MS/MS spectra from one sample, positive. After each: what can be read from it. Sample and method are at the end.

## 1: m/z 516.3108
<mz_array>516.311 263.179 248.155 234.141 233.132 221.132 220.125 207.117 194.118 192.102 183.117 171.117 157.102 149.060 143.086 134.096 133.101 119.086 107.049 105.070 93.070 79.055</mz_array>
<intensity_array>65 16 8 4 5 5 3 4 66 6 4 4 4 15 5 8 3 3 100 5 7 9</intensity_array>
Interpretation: Ion formula probably C33H42NO4+. Collision energy 27.5.
Fragment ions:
  m/z 79.055 C6H7+
  m/z 93.070 C7H9+
  m/z 105.070 C8H9+
  m/z 107.049 C7H7O+
  m/z 134.096 C9H12N+
  m/z 143.086 C11H11+
  m/z 149.060 C9H9O2+
  m/z 183.117 C14H15+
  m/z 192.102 C11H14NO2+
  m/z 194.118 C11H16NO2+
  m/z 221.132 C17H17+
  m/z 233.132 C18H17+
  m/z 263.179 C20H23+
  m/z 516.311 C33H42NO4+ (precursor)

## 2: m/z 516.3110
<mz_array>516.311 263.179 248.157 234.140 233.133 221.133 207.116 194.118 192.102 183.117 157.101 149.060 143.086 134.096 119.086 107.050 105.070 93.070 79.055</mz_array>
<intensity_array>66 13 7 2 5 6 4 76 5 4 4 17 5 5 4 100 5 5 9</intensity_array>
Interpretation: Ion formula probably C33H42NO4+. Collision energy 27.5.
Fragment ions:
  m/z 79.055 C6H7+
  m/z 93.070 C7H9+
  m/z 105.070 C8H9+
  m/z 107.050 C7H7O+
  m/z 134.096 C9H12N+
  m/z 143.086 C11H11+
  m/z 149.060 C9H9O2+
  m/z 157.101 C12H13+
  m/z 192.102 C11H14NO2+
  m/z 194.118 C11H16NO2+
  m/z 221.133 C17H17+
  m/z 233.133 C18H17+
  m/z 263.179 C20H23+
  m/z 516.311 C33H42NO4+ (precursor)

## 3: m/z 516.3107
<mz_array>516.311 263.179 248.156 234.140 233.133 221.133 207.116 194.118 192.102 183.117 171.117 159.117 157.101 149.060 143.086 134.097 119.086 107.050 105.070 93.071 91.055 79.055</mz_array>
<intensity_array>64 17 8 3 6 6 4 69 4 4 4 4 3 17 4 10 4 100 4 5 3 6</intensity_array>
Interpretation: Ion formula probably C33H42NO4+. Collision energy 27.5.
Fragment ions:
  m/z 79.055 C6H7+
  m/z 93.071 C7H9+
  m/z 105.070 C8H9+
  m/z 107.050 C7H7O+
  m/z 134.097 C9H12N+
  m/z 143.086 C11H11+
  m/z 149.060 C9H9O2+
  m/z 183.117 C14H15+
  m/z 194.118 C11H16NO2+
  m/z 207.116 C16H15+
  m/z 221.133 C17H17+
  m/z 233.133 C18H17+
  m/z 263.179 C20H23+
  m/z 516.311 C33H42NO4+ (precursor)

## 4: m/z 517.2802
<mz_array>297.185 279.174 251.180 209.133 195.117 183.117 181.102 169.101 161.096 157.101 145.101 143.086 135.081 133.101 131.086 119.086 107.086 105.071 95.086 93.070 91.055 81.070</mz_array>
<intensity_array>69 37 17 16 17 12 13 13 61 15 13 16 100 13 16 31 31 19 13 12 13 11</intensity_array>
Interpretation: C29H41O8+; most likely C29H40O8 as [M+H]+. No structure assigned. Likely class: Prenol lipids. Collision energy 27.5.
Fragment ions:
  m/z 81.070 C6H9+
  m/z 91.055 C7H7+
  m/z 93.070 C7H9+
  m/z 95.086 C7H11+
  m/z 105.071 C8H9+
  m/z 107.086 C8H11+
  m/z 119.086 C9H11+
  m/z 131.086 C10H11+
  m/z 133.101 C10H13+
  m/z 135.081 C9H11O+
  m/z 143.086 C11H11+
  m/z 145.101 C11H13+
  m/z 157.101 C12H13+
  m/z 161.096 C11H13O+
  m/z 169.101 C13H13+
  m/z 181.102 C14H13+
  m/z 183.117 C14H15+
  m/z 195.117 C15H15+
  m/z 209.133 C16H17+
  m/z 251.180 C19H23+
  m/z 279.174 C20H23O+
  m/z 297.185 C20H25O2+

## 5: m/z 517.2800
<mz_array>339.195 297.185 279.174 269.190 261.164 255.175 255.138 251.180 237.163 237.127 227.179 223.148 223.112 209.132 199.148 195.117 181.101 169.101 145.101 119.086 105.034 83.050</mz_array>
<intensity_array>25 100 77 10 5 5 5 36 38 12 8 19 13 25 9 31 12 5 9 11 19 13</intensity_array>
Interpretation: Ion formula probably C29H41O8+. Likely class: Prenol lipids. Collision energy 27.5.
Fragment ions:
  m/z 83.050 C5H7O+
  m/z 105.034 C7H5O+
  m/z 119.086 C9H11+
  m/z 145.101 C11H13+
  m/z 169.101 C13H13+
  m/z 181.101 C14H13+
  m/z 195.117 C15H15+
  m/z 199.148 C15H19+
  m/z 209.132 C16H17+
  m/z 223.112 C16H15O+
  m/z 223.148 C17H19+
  m/z 227.179 C17H23+
  m/z 237.127 C17H17O+
  m/z 237.163 C18H21+
  m/z 251.180 C19H23+
  m/z 255.138 C17H19O2+
  m/z 255.175 C18H23O+
  m/z 261.164 C20H21+
  m/z 269.190 C19H25O+
  m/z 279.174 C20H23O+
  m/z 297.185 C20H25O2+
  m/z 339.195 C22H27O3+

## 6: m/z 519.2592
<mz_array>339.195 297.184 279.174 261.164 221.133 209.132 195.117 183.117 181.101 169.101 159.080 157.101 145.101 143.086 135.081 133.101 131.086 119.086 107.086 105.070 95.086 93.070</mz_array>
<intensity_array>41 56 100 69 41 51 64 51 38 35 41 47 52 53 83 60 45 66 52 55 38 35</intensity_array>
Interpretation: The ion is C28H39O9+. Likely class: Prenol lipids. Collision energy 27.5.
Fragment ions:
  m/z 93.070 C7H9+
  m/z 95.086 C7H11+
  m/z 105.070 C8H9+
  m/z 107.086 C8H11+
  m/z 119.086 C9H11+
  m/z 131.086 C10H11+
  m/z 133.101 C10H13+
  m/z 135.081 C9H11O+
  m/z 143.086 C11H11+
  m/z 145.101 C11H13+
  m/z 157.101 C12H13+
  m/z 159.080 C11H11O+
  m/z 169.101 C13H13+
  m/z 181.101 C14H13+
  m/z 183.117 C14H15+
  m/z 195.117 C15H15+
  m/z 209.132 C16H17+
  m/z 221.133 C17H17+
  m/z 261.164 C20H21+
  m/z 297.184 C20H25O2+
  m/z 339.195 C22H27O3+

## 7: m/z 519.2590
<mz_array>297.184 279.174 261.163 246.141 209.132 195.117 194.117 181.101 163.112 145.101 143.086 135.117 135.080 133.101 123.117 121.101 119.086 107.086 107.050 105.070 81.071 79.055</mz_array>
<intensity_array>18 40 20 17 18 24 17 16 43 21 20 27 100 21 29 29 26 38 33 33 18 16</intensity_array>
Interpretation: C28H39O9+; most likely C28H38O9 as [M+H]+. No structure assigned. Collision energy 27.5.
Fragment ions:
  m/z 79.055 C6H7+
  m/z 81.071 C6H9+
  m/z 105.070 C8H9+
  m/z 107.050 C7H7O+
  m/z 107.086 C8H11+
  m/z 119.086 C9H11+
  m/z 121.101 C9H13+
  m/z 123.117 C9H15+
  m/z 133.101 C10H13+
  m/z 135.080 C9H11O+
  m/z 135.117 C10H15+
  m/z 143.086 C11H11+
  m/z 145.101 C11H13+
  m/z 163.112 C11H15O+
  m/z 181.101 C14H13+
  m/z 195.117 C15H15+
  m/z 209.132 C16H17+
  m/z 246.141 C19H18+•
  m/z 261.163 C20H21+
  m/z 279.174 C20H23O+
  m/z 297.184 C20H25O2+

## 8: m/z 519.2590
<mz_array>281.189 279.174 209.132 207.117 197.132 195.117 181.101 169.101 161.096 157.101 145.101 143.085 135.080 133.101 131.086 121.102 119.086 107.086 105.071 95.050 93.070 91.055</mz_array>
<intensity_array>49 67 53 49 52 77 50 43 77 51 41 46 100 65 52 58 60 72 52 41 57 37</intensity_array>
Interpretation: C28H39O9+; most likely C28H38O9 as [M+H]+. No structure assigned. Collision energy 27.5.
Fragment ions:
  m/z 91.055 C7H7+
  m/z 93.070 C7H9+
  m/z 95.050 C6H7O+
  m/z 105.071 C8H9+
  m/z 107.086 C8H11+
  m/z 119.086 C9H11+
  m/z 121.102 C9H13+
  m/z 131.086 C10H11+
  m/z 133.101 C10H13+
  m/z 135.080 C9H11O+
  m/z 143.085 C11H11+
  m/z 145.101 C11H13+
  m/z 157.101 C12H13+
  m/z 161.096 C11H13O+
  m/z 169.101 C13H13+
  m/z 181.101 C14H13+
  m/z 195.117 C15H15+
  m/z 197.132 C15H17+
  m/z 207.117 C16H15+
  m/z 209.132 C16H17+
  m/z 281.189 C20H25O+

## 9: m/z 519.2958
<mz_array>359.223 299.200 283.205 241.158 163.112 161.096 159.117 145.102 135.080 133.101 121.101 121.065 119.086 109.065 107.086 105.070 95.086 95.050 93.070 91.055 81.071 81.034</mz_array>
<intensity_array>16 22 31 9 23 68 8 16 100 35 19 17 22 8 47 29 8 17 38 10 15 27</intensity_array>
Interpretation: C29H43O8+; most likely C29H42O8 as [M+H]+. No structure assigned. Collision energy 27.5.
Fragment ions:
  m/z 81.034 C5H5O+
  m/z 81.071 C6H9+
  m/z 91.055 C7H7+
  m/z 93.070 C7H9+
  m/z 95.050 C6H7O+
  m/z 95.086 C7H11+
  m/z 105.070 C8H9+
  m/z 107.086 C8H11+
  m/z 109.065 C7H9O+
  m/z 119.086 C9H11+
  m/z 121.065 C8H9O+
  m/z 121.101 C9H13+
  m/z 133.101 C10H13+
  m/z 135.080 C9H11O+
  m/z 145.102 C11H13+
  m/z 159.117 C12H15+
  m/z 161.096 C11H13O+
  m/z 163.112 C11H15O+
  m/z 283.205 C20H27O+
  m/z 299.200 C20H27O2+
  m/z 359.223 C22H31O4+

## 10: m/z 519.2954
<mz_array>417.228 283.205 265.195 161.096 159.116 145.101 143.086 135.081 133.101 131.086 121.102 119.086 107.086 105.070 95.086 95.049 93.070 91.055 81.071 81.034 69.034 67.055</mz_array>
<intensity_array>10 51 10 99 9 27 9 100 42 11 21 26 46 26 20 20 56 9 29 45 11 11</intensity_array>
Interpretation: C29H43O8+; most likely C29H42O8 as [M+H]+. No structure assigned. Collision energy 27.5.
Fragment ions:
  m/z 67.055 C5H7+
  m/z 69.034 C4H5O+
  m/z 81.034 C5H5O+
  m/z 81.071 C6H9+
  m/z 91.055 C7H7+
  m/z 93.070 C7H9+
  m/z 95.049 C6H7O+
  m/z 95.086 C7H11+
  m/z 105.070 C8H9+
  m/z 107.086 C8H11+
  m/z 119.086 C9H11+
  m/z 121.102 C9H13+
  m/z 131.086 C10H11+
  m/z 133.101 C10H13+
  m/z 135.081 C9H11O+
  m/z 143.086 C11H11+
  m/z 145.101 C11H13+
  m/z 159.116 C12H15+
  m/z 161.096 C11H13O+
  m/z 265.195 C20H25+
  m/z 417.228 C24H33O6+

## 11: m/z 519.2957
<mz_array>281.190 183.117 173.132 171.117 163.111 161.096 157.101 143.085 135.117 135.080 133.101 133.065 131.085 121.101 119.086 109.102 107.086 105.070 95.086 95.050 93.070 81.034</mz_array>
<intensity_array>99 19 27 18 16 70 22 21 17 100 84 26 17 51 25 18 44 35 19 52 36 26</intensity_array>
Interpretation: C29H43O8+; most likely C29H42O8 as [M+H]+. No structure assigned. Collision energy 27.5.
Fragment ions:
  m/z 81.034 C5H5O+
  m/z 93.070 C7H9+
  m/z 95.050 C6H7O+
  m/z 95.086 C7H11+
  m/z 105.070 C8H9+
  m/z 107.086 C8H11+
  m/z 109.102 C8H13+
  m/z 119.086 C9H11+
  m/z 121.101 C9H13+
  m/z 131.085 C10H11+
  m/z 133.065 C9H9O+
  m/z 133.101 C10H13+
  m/z 135.080 C9H11O+
  m/z 135.117 C10H15+
  m/z 143.085 C11H11+
  m/z 157.101 C12H13+
  m/z 161.096 C11H13O+
  m/z 163.111 C11H15O+
  m/z 171.117 C13H15+
  m/z 173.132 C13H17+
  m/z 183.117 C14H15+
  m/z 281.190 C20H25O+

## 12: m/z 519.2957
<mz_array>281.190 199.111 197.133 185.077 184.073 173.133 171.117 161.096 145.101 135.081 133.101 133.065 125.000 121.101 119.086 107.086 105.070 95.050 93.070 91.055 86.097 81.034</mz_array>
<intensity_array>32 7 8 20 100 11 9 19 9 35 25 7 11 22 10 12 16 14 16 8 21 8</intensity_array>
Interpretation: Small ions: 173.133 C13H17+, 171.117 C13H15+, 161.096 C11H13O+, 145.101 C11H13+, 135.081 C9H11O+, 133.101 C10H13+, 133.065 C9H9O+, 121.101 C9H13+, 119.086 C9H11+, 107.086 C8H11+, 105.070 C8H9+, 95.050 C6H7O+, 93.070 C7H9+, 91.055 C7H7+. Collision energy 27.5.

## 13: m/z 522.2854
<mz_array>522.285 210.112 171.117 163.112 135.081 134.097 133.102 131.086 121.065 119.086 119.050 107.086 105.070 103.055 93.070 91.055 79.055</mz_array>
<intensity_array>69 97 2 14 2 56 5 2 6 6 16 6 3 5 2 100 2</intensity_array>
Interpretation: Small ions: 163.112 C11H15O+, 134.097 C9H12N+, 133.102 C10H13+, 121.065 C8H9O+, 119.086 C9H11+, 107.086 C8H11+. Collision energy 27.5.

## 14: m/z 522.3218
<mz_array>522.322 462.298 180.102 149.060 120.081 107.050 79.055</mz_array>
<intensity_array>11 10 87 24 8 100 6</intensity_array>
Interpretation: Ion formula probably C32H44NO5+. Collision energy 27.5.
Fragment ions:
  m/z 79.055 C6H7+
  m/z 107.050 C7H7O+
  m/z 120.081 C8H10N+
  m/z 149.060 C9H9O2+
  m/z 180.102 C10H14NO2+
  m/z 522.322 C32H44NO5+ (precursor)

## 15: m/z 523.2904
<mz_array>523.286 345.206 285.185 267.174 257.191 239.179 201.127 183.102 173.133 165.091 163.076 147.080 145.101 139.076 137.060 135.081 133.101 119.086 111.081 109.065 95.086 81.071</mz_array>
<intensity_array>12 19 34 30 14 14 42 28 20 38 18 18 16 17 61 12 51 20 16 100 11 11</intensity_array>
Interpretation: Ion formula probably C28H43O9+. Collision energy 27.5.
Fragment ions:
  m/z 81.071 C6H9+
  m/z 95.086 C7H11+
  m/z 109.065 C7H9O+
  m/z 111.081 C7H11O+
  m/z 119.086 C9H11+
  m/z 133.101 C10H13+
  m/z 135.081 C9H11O+
  m/z 137.060 C8H9O2+
  m/z 139.076 C8H11O2+
  m/z 145.101 C11H13+
  m/z 147.080 C10H11O+
  m/z 163.076 C10H11O2+
  m/z 165.091 C10H13O2+
  m/z 173.133 C13H17+
  m/z 183.102 C10H15O3+
  m/z 201.127 C14H17O+
  m/z 239.179 C18H23+
  m/z 257.191 C18H25O+
  m/z 267.174 C19H23O+
  m/z 285.185 C19H25O2+
  m/z 345.206 C21H29O4+
  m/z 523.286 C28H43O9+ (precursor)

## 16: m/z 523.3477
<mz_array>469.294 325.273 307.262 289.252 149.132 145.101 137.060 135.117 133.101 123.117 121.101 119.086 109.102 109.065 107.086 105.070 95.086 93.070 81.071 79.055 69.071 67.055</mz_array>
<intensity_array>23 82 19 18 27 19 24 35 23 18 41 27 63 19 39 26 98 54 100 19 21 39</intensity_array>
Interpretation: Small ions: 149.132 C11H17+, 145.101 C11H13+, 137.060 C8H9O2+, 135.117 C10H15+, 133.101 C10H13+, 123.117 C9H15+, 121.101 C9H13+, 119.086 C9H11+, 109.102 C8H13+, 109.065 C7H9O+, 107.086 C8H11+, 105.070 C8H9+, 95.086 C7H11+, 93.070 C7H9+. Collision energy 27.5.

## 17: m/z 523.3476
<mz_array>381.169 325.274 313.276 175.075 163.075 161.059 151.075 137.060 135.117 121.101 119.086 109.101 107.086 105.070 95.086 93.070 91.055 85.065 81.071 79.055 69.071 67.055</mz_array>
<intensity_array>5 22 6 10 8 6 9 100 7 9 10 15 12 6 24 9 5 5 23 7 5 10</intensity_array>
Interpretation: Candidate ion formulas, none certain: C26H51O10+ (70% of fragment height). The first would be C26H50O10 as [M+H]+. Under C26H51O10+: main product ions: 325.274 C20H37O3+, 175.075 C11H11O2+, 163.075 C10H11O2+, 161.059 C10H9O2+, 151.075 C9H11O2+, 137.060 C8H9O2+, 135.117 C10H15+, 121.101 C9H13+, 119.086 C9H11+, 109.101 C8H13+, 107.086 C8H11+, 105.070 C8H9+, 95.086 C7H11+, 93.070 C7H9+, 91.055 C7H7+, 85.065 C5H9O+, 81.071 C6H9+, 79.055 C6H7+, 69.071 C5H9+, 67.055 C5H7+. Collision energy 27.5.

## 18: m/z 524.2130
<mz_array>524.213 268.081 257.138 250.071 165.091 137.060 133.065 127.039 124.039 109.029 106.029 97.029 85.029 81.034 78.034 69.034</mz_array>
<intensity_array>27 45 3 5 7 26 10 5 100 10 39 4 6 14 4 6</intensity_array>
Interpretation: Ion formula probably C25H34NO11+. Collision energy 27.5.
Fragment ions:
  m/z 69.034 C4H5O+
  m/z 78.034 C5H4N+
  m/z 81.034 C5H5O+
  m/z 85.029 C4H5O2+
  m/z 106.029 C6H4NO+
  m/z 109.029 C6H5O2+
  m/z 124.039 C6H6NO2+
  m/z 127.039 C6H7O3+
  m/z 133.065 C9H9O+
  m/z 137.060 C8H9O2+
  m/z 165.091 C10H13O2+
  m/z 250.071 C12H12NO5+
  m/z 268.081 C12H14NO6+
  m/z 524.213 C25H34NO11+ (precursor)

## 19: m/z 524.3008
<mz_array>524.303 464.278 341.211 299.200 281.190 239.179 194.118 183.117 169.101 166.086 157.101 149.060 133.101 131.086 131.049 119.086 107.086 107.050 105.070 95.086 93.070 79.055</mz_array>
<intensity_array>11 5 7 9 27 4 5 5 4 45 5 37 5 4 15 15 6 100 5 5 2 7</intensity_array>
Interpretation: Ion formula probably C31H42NO6+. Collision energy 27.5.
Fragment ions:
  m/z 79.055 C6H7+
  m/z 95.086 C7H11+
  m/z 105.070 C8H9+
  m/z 107.050 C7H7O+
  m/z 107.086 C8H11+
  m/z 119.086 C9H11+
  m/z 131.049 C9H7O+
  m/z 131.086 C10H11+
  m/z 133.101 C10H13+
  m/z 149.060 C9H9O2+
  m/z 157.101 C12H13+
  m/z 166.086 C9H12NO2+
  m/z 169.101 C13H13+
  m/z 183.117 C14H15+
  m/z 194.118 C11H16NO2+
  m/z 281.190 C20H25O+
  m/z 341.211 C22H29O3+
  m/z 524.303 C31H42NO6+ (precursor)

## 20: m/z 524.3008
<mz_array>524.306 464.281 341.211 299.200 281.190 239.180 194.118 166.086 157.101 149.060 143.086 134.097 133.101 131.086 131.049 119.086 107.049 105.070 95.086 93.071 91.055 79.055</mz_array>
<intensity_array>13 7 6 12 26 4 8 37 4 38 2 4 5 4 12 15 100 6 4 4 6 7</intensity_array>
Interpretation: Ion formula probably C31H42NO6+. Collision energy 27.5.
Fragment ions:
  m/z 79.055 C6H7+
  m/z 91.055 C7H7+
  m/z 95.086 C7H11+
  m/z 105.070 C8H9+
  m/z 107.049 C7H7O+
  m/z 119.086 C9H11+
  m/z 131.049 C9H7O+
  m/z 133.101 C10H13+
  m/z 149.060 C9H9O2+
  m/z 157.101 C12H13+
  m/z 166.086 C9H12NO2+
  m/z 194.118 C11H16NO2+
  m/z 239.180 C18H23+
  m/z 281.190 C20H25O+
  m/z 341.211 C22H29O3+
  m/z 464.281 C29H38NO4+ (loss of C2H4O2)
  m/z 524.306 C31H42NO6+ (precursor)

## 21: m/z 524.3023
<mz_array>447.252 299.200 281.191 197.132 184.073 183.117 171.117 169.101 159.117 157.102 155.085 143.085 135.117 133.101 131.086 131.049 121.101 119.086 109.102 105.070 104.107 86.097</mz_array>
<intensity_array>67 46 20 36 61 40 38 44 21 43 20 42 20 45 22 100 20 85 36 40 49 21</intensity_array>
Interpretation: Candidate ion formulas, none certain: C31H42NO6+ (96% of fragment height). Small ions: 171.117 C13H15+, 169.101 C13H13+, 159.117 C12H15+, 157.102 C12H13+, 155.085 C12H11+, 143.085 C11H11+, 135.117 C10H15+, 133.101 C10H13+, 131.086 C10H11+, 121.101 C9H13+, 119.086 C9H11+, 109.102 C8H13+, 105.070 C8H9+, 104.107 C5H14NO+. Collision energy 27.5.

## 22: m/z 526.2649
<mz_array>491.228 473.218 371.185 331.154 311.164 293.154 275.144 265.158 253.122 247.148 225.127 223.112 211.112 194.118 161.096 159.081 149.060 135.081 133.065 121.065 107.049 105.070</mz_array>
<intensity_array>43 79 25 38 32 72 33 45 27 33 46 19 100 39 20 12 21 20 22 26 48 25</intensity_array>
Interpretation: Ion formula probably C26H40NO10+. Collision energy 27.5.
Fragment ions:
  m/z 105.070 C8H9+
  m/z 107.049 C7H7O+
  m/z 121.065 C8H9O+
  m/z 133.065 C9H9O+
  m/z 135.081 C9H11O+
  m/z 149.060 C9H9O2+
  m/z 159.081 C11H11O+
  m/z 161.096 C11H13O+
  m/z 194.118 C11H16NO2+
  m/z 211.112 C15H15O+
  m/z 223.112 C16H15O+
  m/z 225.127 C16H17O+
  m/z 247.148 C19H19+
  m/z 253.122 C17H17O2+
  m/z 265.158 C19H21O+
  m/z 275.144 C20H19O+
  m/z 331.154 C19H23O5+
  m/z 473.218 C26H33O8+ (loss of 2 H2O + NH3)
  m/z 491.228 C26H35O9+ (loss of H2O + NH3)

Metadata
Species named by the depositors: Taxus wallichiana var. chinensis
Instrument: Q Exactive
Dataset: Reference metabolome of Taxus wallichiana var. chinensis, several tissues, redundant spectra removed
